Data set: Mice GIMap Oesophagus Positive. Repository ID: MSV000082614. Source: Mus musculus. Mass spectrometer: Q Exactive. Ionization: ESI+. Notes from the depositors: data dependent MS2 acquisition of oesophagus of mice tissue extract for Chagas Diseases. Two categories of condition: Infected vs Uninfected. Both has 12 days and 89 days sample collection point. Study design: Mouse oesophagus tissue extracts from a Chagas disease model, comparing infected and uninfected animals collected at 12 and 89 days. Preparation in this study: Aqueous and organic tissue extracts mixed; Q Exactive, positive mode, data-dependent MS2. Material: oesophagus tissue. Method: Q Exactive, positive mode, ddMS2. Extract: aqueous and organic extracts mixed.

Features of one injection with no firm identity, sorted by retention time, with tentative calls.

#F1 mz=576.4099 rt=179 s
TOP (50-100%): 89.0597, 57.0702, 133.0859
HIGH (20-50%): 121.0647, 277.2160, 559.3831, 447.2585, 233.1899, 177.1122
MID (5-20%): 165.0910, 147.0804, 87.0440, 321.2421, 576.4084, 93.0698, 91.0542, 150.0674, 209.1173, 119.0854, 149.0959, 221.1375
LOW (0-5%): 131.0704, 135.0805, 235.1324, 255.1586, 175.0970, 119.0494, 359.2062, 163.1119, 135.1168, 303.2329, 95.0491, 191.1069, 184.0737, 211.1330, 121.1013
[M+NH4]+ of C30H54O9; best candidate, uncertain: Anapoe-X-114, CC(C)(C)CC(C)(C)c1ccc(OCCOCCOCCOCCOCCOCCOCCOCCO)cc1. (p = 0.54).
Possible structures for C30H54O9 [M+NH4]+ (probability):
Anapoe-X-114, CC(C)(C)CC(C)(C)c1ccc(OCCOCCOCCOCCOCCOCCOCCOCCO)cc1: 54%
CCCCCCCCc1ccc(OCCOCCOCCOCCOCCOCCOCCOCCO)cc1: 11%
none of these: 35%
Peak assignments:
576.4084 = C30H58NO9+ (precursor)
559.3831 = C30H55O9+ (NH3 lost)
447.2585 = C22H39O9+
277.2160 = C18H29O2+
235.1324 = C14H19O3+
233.1899 = C16H25O+
221.1375 = C10H21O5+
209.1173 = C12H17O3+
177.1122 = C8H17O4+
165.0910 = C10H13O2+
149.0959 = C10H13O+
147.0804 = C10H11O+
135.0805 = C9H11O+
133.0859 = C6H13O3+
131.0704 = C6H11O3+
121.0647 = C8H9O+
119.0854 = C9H11+
93.0698 = C7H9+
91.0542 = C7H7+
89.0597 = C4H9O2+
87.0440 = C4H7O2+
57.0702 = C4H9+

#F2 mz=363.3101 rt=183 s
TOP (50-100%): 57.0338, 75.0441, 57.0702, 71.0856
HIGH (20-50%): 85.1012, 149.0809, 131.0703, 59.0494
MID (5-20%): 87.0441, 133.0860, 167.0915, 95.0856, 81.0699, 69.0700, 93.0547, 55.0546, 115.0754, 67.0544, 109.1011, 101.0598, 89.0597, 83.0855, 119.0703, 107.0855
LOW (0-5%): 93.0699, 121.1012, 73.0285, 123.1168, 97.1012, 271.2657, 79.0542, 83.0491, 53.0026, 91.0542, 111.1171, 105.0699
[M+H]+ of C20H42O5; a weak lead is 3-(2-hydroxy-3-tetradecoxypropoxy)propane-1,2-diol, CCCCCCCCCCCCCCOCC(O)COCC(O)CO or something close to it. (p = 0.50).
Possible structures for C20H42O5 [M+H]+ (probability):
3-(2-hydroxy-3-tetradecoxypropoxy)propane-1,2-diol, CCCCCCCCCCCCCCOCC(O)COCC(O)CO: 50%
none of these: 50%
Peak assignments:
167.0915 = C6H15O5+
149.0809 = C6H13O4+
131.0703 = C6H11O3+
123.1168 = C9H15+
121.1012 = C9H13+
119.0703 = C5H11O3+
115.0754 = C6H11O2+
109.1011 = C8H13+
107.0855 = C8H11+
101.0598 = C5H9O2+
97.1012 = C7H13+
95.0856 = C7H11+
93.0699 = C7H9+
93.0547 = C3H9O3+
87.0441 = C4H7O2+
85.1012 = C6H13+
83.0855 = C6H11+
81.0699 = C6H9+
75.0441 = C3H7O2+
73.0285 = C3H5O2+
71.0856 = C5H11+
69.0700 = C5H9+
67.0544 = C5H7+
59.0494 = C3H7O+
57.0702 = C4H9+
57.0338 = C3H5O+
55.0546 = C4H7+

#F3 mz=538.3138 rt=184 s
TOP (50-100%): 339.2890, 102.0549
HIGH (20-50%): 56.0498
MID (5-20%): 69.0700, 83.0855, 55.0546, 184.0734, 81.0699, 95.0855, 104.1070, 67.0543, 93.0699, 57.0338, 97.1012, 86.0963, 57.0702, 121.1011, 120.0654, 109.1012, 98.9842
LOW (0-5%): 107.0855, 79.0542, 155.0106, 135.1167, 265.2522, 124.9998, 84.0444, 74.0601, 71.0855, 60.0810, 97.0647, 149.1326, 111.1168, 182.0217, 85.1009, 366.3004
Likely formula C25H48NO9P ([M+H]+, ion C25H49NO9P+). Likely class: Glycerophospholipids. (p = 0.99).
Possible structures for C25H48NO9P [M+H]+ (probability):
CCCCCCCCC=CCCCCCCCC(=O)OCC(O)COP(=O)(O)OC(C)C(N)C(=O)O: 20%
none of these: 80%
Peak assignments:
339.2890 = C21H39O3+
265.2522 = C18H33O+
184.0734 = C5H15NO4P+
155.0106 = C3H8O5P+
135.1167 = C10H15+
121.1011 = C9H13+
120.0654 = C4H10NO3+
109.1012 = C8H13+
107.0855 = C8H11+
104.1070 = C5H14NO+
102.0549 = C4H8NO2+
98.9842 = H4O4P+
97.1012 = C7H13+
95.0855 = C7H11+
93.0699 = C7H9+
86.0963 = C5H12N+
83.0855 = C6H11+
81.0699 = C6H9+
79.0542 = C6H7+
69.0700 = C5H9+
67.0543 = C5H7+
57.0702 = C4H9+
57.0338 = C3H5O+
56.0498 = C3H6N+
55.0546 = C4H7+

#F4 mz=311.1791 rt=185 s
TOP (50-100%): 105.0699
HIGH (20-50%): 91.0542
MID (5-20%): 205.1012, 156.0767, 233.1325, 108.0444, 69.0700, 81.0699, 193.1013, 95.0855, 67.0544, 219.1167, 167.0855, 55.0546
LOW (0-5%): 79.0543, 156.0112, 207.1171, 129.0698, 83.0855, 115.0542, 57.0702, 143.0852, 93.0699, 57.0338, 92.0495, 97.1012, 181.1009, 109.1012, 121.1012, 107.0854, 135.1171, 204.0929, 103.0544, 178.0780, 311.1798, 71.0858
Tentative formulas, best first: C24H23+, score 0.78. If C24H23+: fragment formulas: 233.1325 C18H17+, 219.1167 C17H15+, 207.1171 C16H15+, 205.1012 C16H13+, 193.1013 C15H13+, 167.0855 C13H11+, 129.0698 C10H9+, 105.0699 C8H9+, 95.0855 C7H11+, 91.0542 C7H7+, 83.0855 C6H11+, 81.0699 C6H9+, 79.0543 C6H7+, 69.0700 C5H9+, 67.0544 C5H7+, 55.0546 C4H7+.

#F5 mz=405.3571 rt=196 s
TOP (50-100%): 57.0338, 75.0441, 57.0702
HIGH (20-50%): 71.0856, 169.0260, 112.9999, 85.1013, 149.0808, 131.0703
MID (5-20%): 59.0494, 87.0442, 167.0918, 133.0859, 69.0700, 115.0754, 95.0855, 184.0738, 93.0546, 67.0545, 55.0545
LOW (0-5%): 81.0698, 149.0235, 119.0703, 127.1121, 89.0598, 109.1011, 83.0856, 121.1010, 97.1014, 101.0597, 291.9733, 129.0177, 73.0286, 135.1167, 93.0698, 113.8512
[M+H]+ of C23H48O5; a weak lead is 3-(1-hexadecoxy-3-methoxypropan-2-yl)oxypropane-1,2-diol, CCCCCCCCCCCCCCCCOCC(COC)OCC(O)CO or something close to it. (p = 0.52).
Peak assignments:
167.0918 = C6H15O5+
149.0808 = C6H13O4+
131.0703 = C6H11O3+
127.1121 = C8H15O+
119.0703 = C5H11O3+
115.0754 = C6H11O2+
109.1011 = C8H13+
95.0855 = C7H11+
93.0546 = C3H9O3+
87.0442 = C4H7O2+
85.1013 = C6H13+
81.0698 = C6H9+
75.0441 = C3H7O2+
71.0856 = C5H11+
69.0700 = C5H9+
67.0545 = C5H7+
59.0494 = C3H7O+
57.0702 = C4H9+
57.0338 = C3H5O+
55.0545 = C4H7+

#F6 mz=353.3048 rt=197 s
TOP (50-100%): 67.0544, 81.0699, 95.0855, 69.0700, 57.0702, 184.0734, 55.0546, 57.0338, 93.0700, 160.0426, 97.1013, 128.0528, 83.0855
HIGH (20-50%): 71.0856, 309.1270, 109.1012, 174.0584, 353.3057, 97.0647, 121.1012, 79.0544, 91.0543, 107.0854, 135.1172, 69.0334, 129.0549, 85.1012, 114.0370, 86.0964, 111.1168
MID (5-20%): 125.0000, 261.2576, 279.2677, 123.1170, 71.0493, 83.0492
Small ions: 135.1172 C10H15+, 123.1170 C9H15+, 121.1012 C9H13+, 111.1168 C8H15+, 109.1012 C8H13+, 107.0854 C8H11+, 97.1013 C7H13+, 97.0647 C6H9O+, 95.0855 C7H11+, 93.0700 C7H9+, 91.0543 C7H7+, 86.0964 C5H12N+, 85.1012 C6H13+, 83.0855 C6H11+, 83.0492 C5H7O+, 81.0699 C6H9+, 79.0544 C6H7+, 71.0856 C5H11+, 71.0493 C4H7O+, 69.0700 C5H9+, 69.0334 C4H5O+, 67.0544 C5H7+, 57.0702 C4H9+, 57.0338 C3H5O+, 55.0546 C4H7+. Often a marker: 91.0543 (benzyl or tropylium); isomers are possible.

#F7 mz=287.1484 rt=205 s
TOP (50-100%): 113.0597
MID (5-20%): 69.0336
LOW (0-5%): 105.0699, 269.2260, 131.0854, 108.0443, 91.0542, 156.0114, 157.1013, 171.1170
Likely formula C14H22O6 ([M+H]+, ion C14H23O6+). (p = 0.87).
Possible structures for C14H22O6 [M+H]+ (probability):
C=C(C)C(=O)OCCOCCOCCOC(=O)C(=C)C: 37%
C=C(C)C(=O)OC(C)OCCOC(C)OC(=O)C(=C)C: 7%
none of these: 56%
Peak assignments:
113.0597 = C6H9O2+
105.0699 = C8H9+
69.0336 = C4H5O+

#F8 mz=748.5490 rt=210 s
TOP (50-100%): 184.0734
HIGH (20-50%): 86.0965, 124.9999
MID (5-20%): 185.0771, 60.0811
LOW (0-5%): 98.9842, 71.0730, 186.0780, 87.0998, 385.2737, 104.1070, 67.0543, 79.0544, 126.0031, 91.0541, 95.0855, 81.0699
Probably PC 32:1;O, C40H78NO9P, as [M+H]+. (p = 0.80).
Peak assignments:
184.0734 = C5H15NO4P+
124.9999 = C2H6O4P+
98.9842 = H4O4P+
86.0965 = C5H12N+
60.0811 = C3H10N+

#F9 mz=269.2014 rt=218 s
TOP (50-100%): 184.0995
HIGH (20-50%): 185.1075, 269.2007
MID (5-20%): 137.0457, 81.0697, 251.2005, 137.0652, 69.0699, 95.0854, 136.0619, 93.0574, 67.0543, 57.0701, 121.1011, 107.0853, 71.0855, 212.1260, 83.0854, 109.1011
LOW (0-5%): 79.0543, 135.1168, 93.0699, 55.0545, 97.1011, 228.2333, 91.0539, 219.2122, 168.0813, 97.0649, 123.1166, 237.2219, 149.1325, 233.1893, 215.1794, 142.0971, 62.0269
Likely 6PPD, CC(C)CC(C)Nc1ccc(Nc2ccccc2)cc1 (C18H24N2, [M+H]+). (p = 0.77).
Possible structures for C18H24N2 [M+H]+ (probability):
6PPD, CC(C)CC(C)Nc1ccc(Nc2ccccc2)cc1: 77%
none of these: 23%
Peak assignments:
269.2007 = C18H25N2+ (precursor)
185.1075 = C12H13N2+ (C6H12 lost)
184.0995 = C12H12N2+•
121.1011 = C9H13+
109.1011 = C8H13+
107.0853 = C8H11+
95.0854 = C7H11+
83.0854 = C6H11+
81.0697 = C6H9+
71.0855 = C5H11+
69.0699 = C5H9+
67.0543 = C5H7+
57.0701 = C4H9+

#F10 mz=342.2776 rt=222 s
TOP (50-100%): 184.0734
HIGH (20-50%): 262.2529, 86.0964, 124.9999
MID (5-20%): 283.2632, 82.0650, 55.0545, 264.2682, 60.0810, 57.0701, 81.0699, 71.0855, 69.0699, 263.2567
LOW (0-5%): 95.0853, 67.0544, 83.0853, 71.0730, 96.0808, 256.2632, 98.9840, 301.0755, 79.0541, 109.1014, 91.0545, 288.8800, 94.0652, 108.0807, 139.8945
Small ions: 86.0964 C5H12N+, 82.0650 C5H8N+, 81.0699 C6H9+, 71.0855 C5H11+, 69.0699 C5H9+, 60.0810 C3H10N+, 57.0701 C4H9+, 55.0545 C4H7+.

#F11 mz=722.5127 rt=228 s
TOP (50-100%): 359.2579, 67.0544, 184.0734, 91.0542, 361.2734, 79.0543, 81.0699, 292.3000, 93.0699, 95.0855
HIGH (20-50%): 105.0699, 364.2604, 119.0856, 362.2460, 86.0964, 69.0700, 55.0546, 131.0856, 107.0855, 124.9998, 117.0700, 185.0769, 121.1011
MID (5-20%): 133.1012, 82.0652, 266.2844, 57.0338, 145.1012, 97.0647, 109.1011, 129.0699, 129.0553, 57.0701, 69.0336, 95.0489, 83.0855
Best ion formula, uncertain: C41H73NO7P+. Likely class: Glycerophospholipids. (p = 0.87).
Peak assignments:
364.2604 = C18H39NO4P+
362.2460 = C18H37NO4P+
361.2734 = C23H37O3+
359.2579 = C23H35O3+
292.3000 = C20H38N+
266.2844 = C18H36N+
184.0734 = C5H15NO4P+
145.1012 = C11H13+
133.1012 = C10H13+
131.0856 = C10H11+
129.0699 = C10H9+
129.0553 = C6H9O3+
124.9998 = C2H6O4P+
121.1011 = C9H13+
119.0856 = C9H11+
117.0700 = C9H9+
109.1011 = C8H13+
107.0855 = C8H11+
105.0699 = C8H9+
97.0647 = C6H9O+
95.0855 = C7H11+
95.0489 = C6H7O+
93.0699 = C7H9+
91.0542 = C7H7+
86.0964 = C5H12N+
83.0855 = C6H11+
82.0652 = C5H8N+
81.0699 = C6H9+
79.0543 = C6H7+
69.0700 = C5H9+
69.0336 = C4H5O+
67.0544 = C5H7+
57.0701 = C4H9+
57.0338 = C3H5O+
55.0546 = C4H7+

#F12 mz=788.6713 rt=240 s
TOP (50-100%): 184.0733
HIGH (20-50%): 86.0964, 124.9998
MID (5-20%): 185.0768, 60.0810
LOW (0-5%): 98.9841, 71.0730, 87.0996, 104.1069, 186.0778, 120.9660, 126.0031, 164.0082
Small ions: 86.0964 C5H12N+, 60.0810 C3H10N+.

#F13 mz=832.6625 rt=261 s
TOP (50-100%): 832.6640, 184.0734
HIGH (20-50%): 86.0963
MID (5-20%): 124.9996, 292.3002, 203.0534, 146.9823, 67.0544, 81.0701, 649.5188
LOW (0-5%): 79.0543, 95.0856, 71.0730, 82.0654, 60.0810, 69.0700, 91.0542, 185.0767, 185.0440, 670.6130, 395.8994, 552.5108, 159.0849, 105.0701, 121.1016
Small ions: 86.0963 C5H12N+, 81.0701 C6H9+, 67.0544 C5H7+.

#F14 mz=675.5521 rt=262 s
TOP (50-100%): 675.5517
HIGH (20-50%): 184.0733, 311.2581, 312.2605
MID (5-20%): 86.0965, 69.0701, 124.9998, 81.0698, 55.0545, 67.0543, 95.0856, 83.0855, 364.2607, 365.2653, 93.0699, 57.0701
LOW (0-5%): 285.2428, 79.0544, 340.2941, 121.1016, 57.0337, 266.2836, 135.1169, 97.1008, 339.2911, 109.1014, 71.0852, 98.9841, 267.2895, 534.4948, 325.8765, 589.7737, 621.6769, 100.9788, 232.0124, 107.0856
Small ions: 135.1169 C10H15+, 121.1016 C9H13+, 109.1014 C8H13+, 97.1008 C7H13+, 95.0856 C7H11+, 93.0699 C7H9+, 86.0965 C5H12N+, 83.0855 C6H11+, 81.0698 C6H9+, 79.0544 C6H7+, 69.0701 C5H9+, 67.0543 C5H7+, 57.0701 C4H9+, 57.0337 C3H5O+, 55.0545 C4H7+.

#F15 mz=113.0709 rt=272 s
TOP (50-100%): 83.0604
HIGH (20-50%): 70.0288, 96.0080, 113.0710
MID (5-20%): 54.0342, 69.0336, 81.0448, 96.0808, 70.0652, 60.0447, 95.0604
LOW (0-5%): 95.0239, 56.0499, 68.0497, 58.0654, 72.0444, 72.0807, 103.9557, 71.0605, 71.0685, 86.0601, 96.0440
Likely formula C5H8N2O ([M+H]+, ion C5H9N2O+). (p = 0.85).
Peak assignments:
113.0710 = C5H9N2O+ (precursor)
95.0604 = C5H7N2+ (H2O lost)
83.0604 = C4H7N2+ (CH2O lost)
81.0448 = C4H5N2+ (CH4O lost)
70.0652 = C4H8N+ (HNCO lost)
70.0288 = C3H4NO+ (C2H5N lost)
69.0336 = C4H5O+ (CH4N2 lost)
60.0447 = C2H6NO+ (C3H3N lost)
54.0342 = C3H4N+ (C2H5NO lost)
